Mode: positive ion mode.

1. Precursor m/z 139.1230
# > 50 %
139.123 [precursor]
# 15–50 %
122.060,94.065 [C6H8N+],74.097 [C4H12N+]
# 4–15 %
111.968,98.096 [C6H12N+],70.065 [C4H8N+],111.092 [C6H11N2+],116.972,97.076 [C5H9N2+],121.076,112.100,81.034
# ≤ 4 %
72.081 [C4H10N+]
Which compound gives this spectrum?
Best ion formula, uncertain: C8H15N2+. Eluted at 232 s.

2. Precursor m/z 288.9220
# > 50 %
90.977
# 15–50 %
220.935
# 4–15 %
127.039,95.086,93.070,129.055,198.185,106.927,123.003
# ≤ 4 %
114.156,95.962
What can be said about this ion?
Likely inorganic or metal-containing ion. Eluted at 233 s.

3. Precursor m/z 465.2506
# > 50 %
269.129 [C16H17N2O2+]
# 15–50 %
270.132,237.102 [C15H13N2O+]
# 4–15 %
388.169,195.023,408.473,90.977,155.141,91.088,69.950,70.936
Annotation?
Best ion formula, uncertain: C26H33N4O4+. Eluted at 233 s.

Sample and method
Sample origin: Homo sapiens
Acquired on: Q Exactive
Material: human milk
Tags: Human milk, Breastmilk
